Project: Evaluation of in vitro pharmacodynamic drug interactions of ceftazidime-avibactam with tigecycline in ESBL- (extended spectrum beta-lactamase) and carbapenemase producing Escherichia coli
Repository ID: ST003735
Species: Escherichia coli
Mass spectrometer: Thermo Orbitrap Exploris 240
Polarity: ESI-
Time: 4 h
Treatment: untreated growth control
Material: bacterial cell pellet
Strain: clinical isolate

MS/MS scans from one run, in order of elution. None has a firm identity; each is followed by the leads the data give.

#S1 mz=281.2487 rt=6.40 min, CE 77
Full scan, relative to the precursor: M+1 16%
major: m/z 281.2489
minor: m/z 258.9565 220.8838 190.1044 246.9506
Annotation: Ion formula C18H33O2-; adduct and structure open.

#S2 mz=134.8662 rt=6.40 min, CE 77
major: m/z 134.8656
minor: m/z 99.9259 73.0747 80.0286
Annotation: Reads as inorganic or metal-containing ion. A better scan would help confirm this. (p = 0.76)

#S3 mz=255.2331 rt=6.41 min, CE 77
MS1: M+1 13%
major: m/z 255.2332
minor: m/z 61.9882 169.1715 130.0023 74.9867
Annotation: Ion formula C16H31O2-; adduct and structure open.

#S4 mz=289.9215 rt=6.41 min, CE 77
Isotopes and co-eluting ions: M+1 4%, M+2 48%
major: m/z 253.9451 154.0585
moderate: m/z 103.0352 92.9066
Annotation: Reads as inorganic or metal-containing ion. A better scan would help confirm this. (p = 0.78)

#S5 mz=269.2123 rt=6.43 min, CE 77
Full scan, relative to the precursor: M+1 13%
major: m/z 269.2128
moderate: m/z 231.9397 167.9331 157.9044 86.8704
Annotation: Ion formula probably C16H29O3-. A better scan would help confirm this.

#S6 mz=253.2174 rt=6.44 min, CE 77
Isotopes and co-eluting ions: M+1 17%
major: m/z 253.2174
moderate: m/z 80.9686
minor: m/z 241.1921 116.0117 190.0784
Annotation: Ion formula C16H29O2-; adduct and structure open.

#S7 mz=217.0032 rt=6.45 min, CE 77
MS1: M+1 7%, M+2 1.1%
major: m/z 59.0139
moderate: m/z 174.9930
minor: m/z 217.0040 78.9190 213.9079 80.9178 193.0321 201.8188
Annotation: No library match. Candidate ion formulas, none certain: C4H11O6P2- (score 0.30, explains 63%); C5H5N4O4S- (score 0.12, explains 63%). Losses from the precursor: C2H2O to 174.9930.

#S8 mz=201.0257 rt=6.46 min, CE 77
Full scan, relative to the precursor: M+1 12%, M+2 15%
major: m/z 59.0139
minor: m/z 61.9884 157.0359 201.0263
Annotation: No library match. Candidate ion formulas, none certain: C5H13O4S2- (score 0.12, explains 57%).
